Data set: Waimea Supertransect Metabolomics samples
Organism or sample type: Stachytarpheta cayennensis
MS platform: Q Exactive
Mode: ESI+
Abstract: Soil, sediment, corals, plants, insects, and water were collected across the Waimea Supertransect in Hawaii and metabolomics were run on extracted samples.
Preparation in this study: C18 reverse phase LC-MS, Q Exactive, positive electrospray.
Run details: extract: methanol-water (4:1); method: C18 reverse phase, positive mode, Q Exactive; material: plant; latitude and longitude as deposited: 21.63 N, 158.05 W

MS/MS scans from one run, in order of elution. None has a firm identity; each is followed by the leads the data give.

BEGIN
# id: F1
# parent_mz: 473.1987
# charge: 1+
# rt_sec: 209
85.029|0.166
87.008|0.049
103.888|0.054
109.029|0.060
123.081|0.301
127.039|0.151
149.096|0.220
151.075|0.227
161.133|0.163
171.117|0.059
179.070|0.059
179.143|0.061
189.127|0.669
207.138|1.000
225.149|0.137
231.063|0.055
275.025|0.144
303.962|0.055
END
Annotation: C20H34NaO11+; most likely C20H34O11 as [M+Na]+. No structure assigned. A better scan would help confirm this.

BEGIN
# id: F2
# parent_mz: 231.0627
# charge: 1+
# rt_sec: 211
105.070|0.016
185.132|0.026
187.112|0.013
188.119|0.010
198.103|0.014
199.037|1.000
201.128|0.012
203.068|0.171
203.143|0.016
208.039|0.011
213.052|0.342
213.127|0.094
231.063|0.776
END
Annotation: Mass differences fit H2O to 213.052, CO to 203.068, CH4O to 199.037. Tentative composition C11H12NaO4+.

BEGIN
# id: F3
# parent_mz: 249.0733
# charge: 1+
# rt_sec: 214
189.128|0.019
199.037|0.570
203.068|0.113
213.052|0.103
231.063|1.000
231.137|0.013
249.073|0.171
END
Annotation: Mass differences fit H2O to 231.063, 2 H2O to 213.052, CH2O2 to 203.068. [M+Na]+ of C11H14O5; best candidate, uncertain: Genipin, COC(=O)C1=COC(O)C2C(CO)=CCC12.
Chance of each structure for C11H14O5 [M+Na]+: 0.58 Genipin, COC(=O)C1=COC(O)C2C(CO)=CCC12; 0.07 COC(=O)C1=C2CCC(C)=C2C(O)OC1O; 0.35 something else

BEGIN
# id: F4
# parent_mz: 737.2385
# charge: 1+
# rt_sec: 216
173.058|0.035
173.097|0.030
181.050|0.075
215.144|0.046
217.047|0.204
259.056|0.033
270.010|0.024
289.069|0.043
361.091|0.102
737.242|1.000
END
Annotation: Main product ions: 361.091 C16H18NaO8+, 217.047 C10H10NaO4+. C36H42NaO15+; most likely C36H42O15 as [M+Na]+. No structure assigned.

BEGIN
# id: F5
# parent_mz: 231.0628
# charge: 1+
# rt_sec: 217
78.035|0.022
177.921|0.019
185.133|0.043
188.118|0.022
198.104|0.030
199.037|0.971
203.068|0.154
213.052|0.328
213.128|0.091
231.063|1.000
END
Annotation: Mass differences fit H2O to 213.052, CO to 203.068, CH4O to 199.037. Tentative composition C11H12NaO4+.

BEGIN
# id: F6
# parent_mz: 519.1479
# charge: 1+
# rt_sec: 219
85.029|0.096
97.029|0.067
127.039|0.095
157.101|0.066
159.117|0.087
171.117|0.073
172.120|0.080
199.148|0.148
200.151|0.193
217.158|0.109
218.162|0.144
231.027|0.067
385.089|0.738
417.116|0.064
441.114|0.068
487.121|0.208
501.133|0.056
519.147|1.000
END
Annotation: C23H28NaO12+; most likely C23H28O12 as [M+Na]+. No structure assigned.

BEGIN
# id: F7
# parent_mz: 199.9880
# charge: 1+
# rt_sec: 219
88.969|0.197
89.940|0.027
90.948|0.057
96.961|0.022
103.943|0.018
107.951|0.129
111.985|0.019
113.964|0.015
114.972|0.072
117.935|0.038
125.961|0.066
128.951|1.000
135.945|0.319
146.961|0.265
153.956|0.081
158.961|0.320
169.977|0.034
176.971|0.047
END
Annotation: Likely inorganic or metal-containing ion.

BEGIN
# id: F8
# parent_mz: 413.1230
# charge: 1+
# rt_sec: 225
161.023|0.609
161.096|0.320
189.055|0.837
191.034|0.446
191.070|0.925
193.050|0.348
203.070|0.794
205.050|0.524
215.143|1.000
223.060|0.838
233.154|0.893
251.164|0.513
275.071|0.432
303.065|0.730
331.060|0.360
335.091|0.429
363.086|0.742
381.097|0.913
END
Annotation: The ion is C22H21O8+.

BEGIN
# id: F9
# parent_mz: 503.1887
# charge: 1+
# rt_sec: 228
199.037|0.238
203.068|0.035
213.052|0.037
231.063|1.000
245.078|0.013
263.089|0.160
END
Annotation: Peaks explained: 263.089 C12H16NaO5+, 231.063 C11H12NaO4+, 199.037 C10H8NaO3+. Tentative composition C24H32NaO10+.

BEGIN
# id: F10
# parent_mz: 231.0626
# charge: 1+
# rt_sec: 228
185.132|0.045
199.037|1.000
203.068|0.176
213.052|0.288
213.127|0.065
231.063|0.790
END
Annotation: Mass differences fit H2O to 213.052, CO to 203.068, CH4O to 199.037. Tentative composition C11H12NaO4+.

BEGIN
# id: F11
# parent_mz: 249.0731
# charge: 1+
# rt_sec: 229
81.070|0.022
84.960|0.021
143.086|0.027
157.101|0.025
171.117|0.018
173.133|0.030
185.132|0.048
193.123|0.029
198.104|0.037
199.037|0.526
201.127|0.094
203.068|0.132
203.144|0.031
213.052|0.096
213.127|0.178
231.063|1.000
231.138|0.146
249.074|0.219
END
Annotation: Mass differences fit H2O to 231.063, CH2O2 to 203.068. Fragment formulas: 231.063 C11H12NaO4+, 203.068 C10H12NaO3+. [M+Na]+ of C11H14O5; best candidate, uncertain: Genipin, COC(=O)C1=COC(O)C2C(CO)=CCC12.
Chance of each structure for C11H14O5 [M+Na]+: 0.57 Genipin, COC(=O)C1=COC(O)C2C(CO)=CCC12; 0.07 COC(=O)C1=C2CCC(C)=C2C(O)OC1O; 0.36 something else

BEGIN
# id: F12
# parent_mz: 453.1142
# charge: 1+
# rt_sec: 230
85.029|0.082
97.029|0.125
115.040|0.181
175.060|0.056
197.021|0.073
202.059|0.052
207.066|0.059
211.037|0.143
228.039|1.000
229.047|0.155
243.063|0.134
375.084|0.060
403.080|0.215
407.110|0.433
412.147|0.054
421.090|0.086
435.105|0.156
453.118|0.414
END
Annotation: Mass differences fit H2O to 435.105, CH2O2 to 407.110. C22H22NaO9+; most likely C22H22O9 as [M+Na]+. No structure assigned. A better scan would help confirm this.

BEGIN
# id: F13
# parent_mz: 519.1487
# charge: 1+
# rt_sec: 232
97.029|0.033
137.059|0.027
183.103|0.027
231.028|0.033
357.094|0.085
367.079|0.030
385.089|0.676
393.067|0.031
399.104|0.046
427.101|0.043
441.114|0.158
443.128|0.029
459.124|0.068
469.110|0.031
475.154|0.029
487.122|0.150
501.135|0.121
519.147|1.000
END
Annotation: Peaks explained: 487.122 C22H24NaO11+, 427.101 C20H20NaO9+, 385.089 C18H18NaO8+, 367.079 C18H16NaO7+, 231.028 C10H8NaO5+, 97.029 C5H5O2+. C23H28NaO12+; most likely C23H28O12 as [M+Na]+. No structure assigned.

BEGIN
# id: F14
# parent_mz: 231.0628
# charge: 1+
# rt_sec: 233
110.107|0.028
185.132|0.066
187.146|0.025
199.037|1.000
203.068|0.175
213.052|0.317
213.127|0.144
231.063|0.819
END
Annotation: Mass differences fit H2O to 213.052, CO to 203.068, CH4O to 199.037. Tentative composition C11H12NaO4+.

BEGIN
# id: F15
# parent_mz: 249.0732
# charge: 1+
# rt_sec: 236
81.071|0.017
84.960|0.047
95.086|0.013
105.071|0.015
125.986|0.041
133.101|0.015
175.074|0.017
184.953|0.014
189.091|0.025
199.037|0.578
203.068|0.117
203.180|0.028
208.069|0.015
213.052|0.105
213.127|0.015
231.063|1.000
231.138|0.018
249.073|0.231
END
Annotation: Mass differences fit H2O to 231.063, 2 H2O to 213.052, CH2O2 to 203.068. [M+Na]+ of C11H14O5; best candidate, uncertain: Genipin, COC(=O)C1=COC(O)C2C(CO)=CCC12.
Chance of each structure for C11H14O5 [M+Na]+: 0.58 Genipin, COC(=O)C1=COC(O)C2C(CO)=CCC12; 0.07 COC(=O)C1=C2CCC(C)=C2C(O)OC1O; 0.35 something else

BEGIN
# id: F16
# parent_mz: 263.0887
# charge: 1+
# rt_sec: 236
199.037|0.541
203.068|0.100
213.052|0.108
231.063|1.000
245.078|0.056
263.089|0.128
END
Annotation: Mass differences fit CH4O to 231.063. Tentative composition C12H16NaO5+. Possibly formed in the source.

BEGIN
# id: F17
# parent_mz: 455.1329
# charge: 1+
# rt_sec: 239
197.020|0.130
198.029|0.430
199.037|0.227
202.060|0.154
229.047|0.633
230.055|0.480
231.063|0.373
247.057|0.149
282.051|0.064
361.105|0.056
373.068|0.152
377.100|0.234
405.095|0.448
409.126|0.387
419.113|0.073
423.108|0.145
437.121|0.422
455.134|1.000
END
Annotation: Mass differences fit CH4O to 423.108, 2 H2O to 419.113. Tentative composition C22H24NaO9+. Another ion of the same compound would help confirm this.

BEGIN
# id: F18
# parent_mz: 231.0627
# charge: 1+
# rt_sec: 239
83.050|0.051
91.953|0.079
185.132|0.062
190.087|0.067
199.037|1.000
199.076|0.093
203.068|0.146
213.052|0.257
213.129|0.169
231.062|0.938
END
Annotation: Mass differences fit H2O to 213.052, CO to 203.068, CH4O to 199.037. Tentative composition C11H12NaO4+.

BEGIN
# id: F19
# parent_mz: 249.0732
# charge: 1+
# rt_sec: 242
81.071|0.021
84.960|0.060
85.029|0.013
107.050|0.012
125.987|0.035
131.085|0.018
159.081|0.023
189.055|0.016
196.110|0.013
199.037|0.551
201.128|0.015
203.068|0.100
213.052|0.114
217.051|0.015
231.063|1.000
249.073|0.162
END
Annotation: Mass differences fit H2O to 231.063, 2 H2O to 213.052. [M+Na]+ of C11H14O5; best candidate, uncertain: Genipin, COC(=O)C1=COC(O)C2C(CO)=CCC12. Likely class: Prenol lipids.
Chance of each structure for C11H14O5 [M+Na]+: 0.58 Genipin, COC(=O)C1=COC(O)C2C(CO)=CCC12; 0.07 COC(=O)C1=C2CCC(C)=C2C(O)OC1O; 0.35 something else

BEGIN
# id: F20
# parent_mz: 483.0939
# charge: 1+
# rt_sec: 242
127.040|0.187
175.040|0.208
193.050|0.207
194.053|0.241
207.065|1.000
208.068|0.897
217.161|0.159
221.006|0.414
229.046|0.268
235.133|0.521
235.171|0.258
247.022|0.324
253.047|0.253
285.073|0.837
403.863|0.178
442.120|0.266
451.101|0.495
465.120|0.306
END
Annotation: By mass alone: 127.040 C6H7O3+. No confident formula. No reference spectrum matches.

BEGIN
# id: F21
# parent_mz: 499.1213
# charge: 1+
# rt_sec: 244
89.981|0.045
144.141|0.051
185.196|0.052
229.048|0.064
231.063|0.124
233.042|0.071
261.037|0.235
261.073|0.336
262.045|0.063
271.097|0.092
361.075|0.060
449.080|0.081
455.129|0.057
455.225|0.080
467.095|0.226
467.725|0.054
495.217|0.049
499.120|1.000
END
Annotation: Fragments: 467.095 C22H20NaO10+, 261.073 C12H14NaO5+, 261.037 C11H10NaO6+, 231.063 C11H12NaO4+. Tentative composition C23H24NaO11+.

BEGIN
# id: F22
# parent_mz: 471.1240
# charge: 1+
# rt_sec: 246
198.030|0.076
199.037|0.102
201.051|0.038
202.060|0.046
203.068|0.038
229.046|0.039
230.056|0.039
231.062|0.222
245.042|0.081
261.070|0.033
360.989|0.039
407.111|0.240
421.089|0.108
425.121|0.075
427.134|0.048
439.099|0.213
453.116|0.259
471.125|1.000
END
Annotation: Mass differences fit CH4O to 439.099, CH2O2 to 425.121. Peaks explained: 453.116 C22H22NaO9+, 407.111 C21H20NaO7+, 245.042 C11H10NaO5+, 199.037 C10H8NaO3+. Tentative composition C22H24NaO10+.

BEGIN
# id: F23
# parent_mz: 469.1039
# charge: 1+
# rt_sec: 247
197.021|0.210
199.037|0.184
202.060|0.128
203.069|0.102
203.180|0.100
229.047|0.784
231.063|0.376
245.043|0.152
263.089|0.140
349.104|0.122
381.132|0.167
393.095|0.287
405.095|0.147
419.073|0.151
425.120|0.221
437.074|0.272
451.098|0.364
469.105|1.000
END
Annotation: No confident formula. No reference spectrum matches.

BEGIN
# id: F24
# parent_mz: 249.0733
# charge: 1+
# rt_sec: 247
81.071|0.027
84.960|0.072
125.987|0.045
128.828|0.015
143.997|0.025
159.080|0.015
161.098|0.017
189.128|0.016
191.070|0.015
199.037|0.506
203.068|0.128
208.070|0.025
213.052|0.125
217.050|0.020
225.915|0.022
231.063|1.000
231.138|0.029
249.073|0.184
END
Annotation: Mass differences fit H2O to 231.063, 2 H2O to 213.052, CH2O2 to 203.068. Main product ions: 231.063 C11H12NaO4+, 203.068 C10H12NaO3+. [M+Na]+ of C11H14O5; best candidate, uncertain: Genipin, COC(=O)C1=COC(O)C2C(CO)=CCC12.
Chance of each structure for C11H14O5 [M+Na]+: 0.58 Genipin, COC(=O)C1=COC(O)C2C(CO)=CCC12; 0.07 COC(=O)C1=C2CCC(C)=C2C(O)OC1O; 0.35 something else

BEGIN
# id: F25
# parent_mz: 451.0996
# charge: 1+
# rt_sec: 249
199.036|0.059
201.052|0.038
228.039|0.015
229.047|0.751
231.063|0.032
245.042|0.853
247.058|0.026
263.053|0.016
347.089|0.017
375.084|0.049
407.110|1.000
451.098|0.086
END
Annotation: Mass differences fit CO2 to 407.110. Peaks explained: 407.110 C21H20NaO7+, 245.042 C11H10NaO5+. C22H20NaO9+; most likely C22H20O9 as [M+Na]+. No structure assigned.
